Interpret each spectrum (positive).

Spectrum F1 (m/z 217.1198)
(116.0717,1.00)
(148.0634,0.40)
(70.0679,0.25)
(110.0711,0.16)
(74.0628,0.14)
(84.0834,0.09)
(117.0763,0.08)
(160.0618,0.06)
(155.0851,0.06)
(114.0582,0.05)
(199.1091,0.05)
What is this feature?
[M+H]+ of C9H16N2O4; probably H-thr-pro-oh, CC(O)C(N)C(=O)N1CCCC1C(=O)O or a near isomer. Class: Carboxylic acids and derivatives. Estimated probability 0.83. Observed at 19 s.
Candidates for C9H16N2O4 [M+H]+, with the chance of each: 0.83 H-thr-pro-oh, CC(O)C(N)C(=O)N1CCCC1C(=O)O; 0.17 none of these

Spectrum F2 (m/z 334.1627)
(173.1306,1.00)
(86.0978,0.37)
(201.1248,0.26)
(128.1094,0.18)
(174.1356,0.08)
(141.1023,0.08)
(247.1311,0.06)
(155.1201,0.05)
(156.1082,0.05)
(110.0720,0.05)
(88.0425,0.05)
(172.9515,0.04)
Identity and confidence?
Likely formula C13H23N3O7 ([M+H]+, ion C13H24N3O7+). Much of the strong signal is not assigned to this ion. Observed at 27 s.

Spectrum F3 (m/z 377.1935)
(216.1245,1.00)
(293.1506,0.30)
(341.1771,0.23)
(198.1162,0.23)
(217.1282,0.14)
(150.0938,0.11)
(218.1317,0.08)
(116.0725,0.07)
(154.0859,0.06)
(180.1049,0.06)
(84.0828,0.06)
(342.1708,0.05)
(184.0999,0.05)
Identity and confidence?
Likely formula C16H28N2O8 ([M+H]+, ion C16H29N2O8+). Class: Carboxylic acids and derivatives. Estimated probability 0.90. Observed at 42 s.
Candidates for C16H28N2O8 [M+H]+, with the chance of each: 0.12 CC(C)C(NCC(=O)C(O)C(O)C(O)CO)C(=O)N1CCCC1C(=O)O (in silico); 0.88 none of these

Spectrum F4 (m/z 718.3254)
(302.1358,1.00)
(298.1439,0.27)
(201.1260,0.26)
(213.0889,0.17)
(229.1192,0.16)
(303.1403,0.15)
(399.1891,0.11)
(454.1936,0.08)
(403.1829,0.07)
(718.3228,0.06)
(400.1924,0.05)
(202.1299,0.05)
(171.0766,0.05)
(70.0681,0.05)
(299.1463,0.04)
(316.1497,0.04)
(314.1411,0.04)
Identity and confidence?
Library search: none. No confident formula. Observed at 156 s.

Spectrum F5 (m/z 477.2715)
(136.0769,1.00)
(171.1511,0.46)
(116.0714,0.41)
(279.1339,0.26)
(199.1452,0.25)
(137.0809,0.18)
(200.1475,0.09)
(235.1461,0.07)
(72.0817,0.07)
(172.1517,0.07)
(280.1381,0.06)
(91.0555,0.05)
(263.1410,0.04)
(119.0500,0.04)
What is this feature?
Likely formula C24H36N4O6 ([M+H]+, ion C24H37N4O6+). Observed at 170 s.

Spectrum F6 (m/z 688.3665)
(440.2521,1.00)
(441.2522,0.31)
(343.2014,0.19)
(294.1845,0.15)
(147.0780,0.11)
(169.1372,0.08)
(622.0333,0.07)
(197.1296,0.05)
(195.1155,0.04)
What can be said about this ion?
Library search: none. Candidate ion formulas, none certain: C35H55NNaO11+ (score 0.09, explains 83%). Observed at 179 s.

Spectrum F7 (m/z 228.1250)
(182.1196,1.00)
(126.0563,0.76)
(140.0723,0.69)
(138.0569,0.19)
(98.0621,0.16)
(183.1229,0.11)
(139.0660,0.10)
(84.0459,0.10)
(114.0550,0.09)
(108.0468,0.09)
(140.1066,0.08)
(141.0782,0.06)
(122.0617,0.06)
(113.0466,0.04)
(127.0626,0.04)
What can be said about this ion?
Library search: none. No confident formula. Mass differences fit CH2O2 to 182.1196. Low-mass fragments fit 114.0550 C5H8NO2+. Observed at 211 s.

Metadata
Sample origin: Homo sapiens
MS platform: impact
Material: feces
Clinical group: Crohn's disease
Treatment: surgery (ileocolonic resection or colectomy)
Dataset: SEED Grants - IBD Fecal
Accession: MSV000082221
